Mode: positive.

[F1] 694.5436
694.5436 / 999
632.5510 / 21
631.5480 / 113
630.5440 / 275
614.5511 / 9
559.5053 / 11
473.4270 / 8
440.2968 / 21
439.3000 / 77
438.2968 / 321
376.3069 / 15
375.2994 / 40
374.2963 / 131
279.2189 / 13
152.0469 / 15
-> Reads as inorganic or metal-containing ion. This scan alone may not settle the call. (p = 0.78). Eluted at 10.7 min.

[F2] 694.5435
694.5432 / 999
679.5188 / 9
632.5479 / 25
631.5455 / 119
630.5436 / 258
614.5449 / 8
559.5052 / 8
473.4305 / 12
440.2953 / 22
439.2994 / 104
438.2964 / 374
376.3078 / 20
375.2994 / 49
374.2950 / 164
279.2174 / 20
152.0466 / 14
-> Reads as inorganic or metal-containing ion. This scan alone may not settle the call. (p = 0.77). Eluted at 10.7 min.

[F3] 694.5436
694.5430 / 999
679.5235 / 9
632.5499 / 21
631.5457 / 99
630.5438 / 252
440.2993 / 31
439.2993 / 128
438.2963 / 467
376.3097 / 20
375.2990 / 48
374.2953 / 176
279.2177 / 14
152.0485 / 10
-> Reads as inorganic or metal-containing ion. This scan alone may not settle the call. (p = 0.77). Eluted at 10.8 min.

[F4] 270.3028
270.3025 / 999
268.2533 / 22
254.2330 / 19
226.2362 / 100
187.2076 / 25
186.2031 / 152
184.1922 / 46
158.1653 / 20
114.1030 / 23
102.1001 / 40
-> Not annotated. Eluted at 10.9 min.

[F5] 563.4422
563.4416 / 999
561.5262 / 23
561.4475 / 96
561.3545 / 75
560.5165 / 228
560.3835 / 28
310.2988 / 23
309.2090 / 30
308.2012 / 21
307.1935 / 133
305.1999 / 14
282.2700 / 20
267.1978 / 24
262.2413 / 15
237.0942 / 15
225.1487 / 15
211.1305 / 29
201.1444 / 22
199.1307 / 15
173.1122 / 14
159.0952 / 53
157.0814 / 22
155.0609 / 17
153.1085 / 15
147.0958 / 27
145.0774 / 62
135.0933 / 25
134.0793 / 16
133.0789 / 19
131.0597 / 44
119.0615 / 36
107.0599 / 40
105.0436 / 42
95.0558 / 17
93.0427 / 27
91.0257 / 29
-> Low-mass fragments fit 155.0609 C10H7N2+, 107.0599 C6H7N2+. Eluted at 11.0 min.

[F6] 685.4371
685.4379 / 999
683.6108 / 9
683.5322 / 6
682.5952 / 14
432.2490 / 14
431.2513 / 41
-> Ion formula C42H63NaO4P+; adduct and structure open. Another ion of the same compound would help confirm this. Eluted at 11.1 min.

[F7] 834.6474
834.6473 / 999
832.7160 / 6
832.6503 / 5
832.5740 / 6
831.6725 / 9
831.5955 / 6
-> Ion formula probably C47H89NNaO9+. Another ion of the same compound would help confirm this. Eluted at 11.2 min.

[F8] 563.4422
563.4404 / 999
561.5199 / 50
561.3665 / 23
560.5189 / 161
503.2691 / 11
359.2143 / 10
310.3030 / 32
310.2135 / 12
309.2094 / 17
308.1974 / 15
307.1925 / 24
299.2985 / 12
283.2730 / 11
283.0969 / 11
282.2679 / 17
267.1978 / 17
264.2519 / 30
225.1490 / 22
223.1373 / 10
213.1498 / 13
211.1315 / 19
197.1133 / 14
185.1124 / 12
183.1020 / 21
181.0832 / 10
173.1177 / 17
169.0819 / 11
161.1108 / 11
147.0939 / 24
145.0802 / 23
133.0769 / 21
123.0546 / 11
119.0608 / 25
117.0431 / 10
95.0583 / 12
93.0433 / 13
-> Low-mass fragments fit 173.1177 C9H17O3+, 119.0608 C7H7N2+. Eluted at 11.4 min.

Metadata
Organism or sample type: Sarcophyton glaucum
Mass spectrometer: maXis
Method: C18 reverse phase, ESI positive, maXis
Extract: dichloromethane-methanol (1:1)
Latitude and longitude as deposited: 7.70 N, 134.56 E
Material: soft coral crude extract
Strain: S. glaucum clade F
Data set: Sarcophyton coral samples from Palau
MassIVE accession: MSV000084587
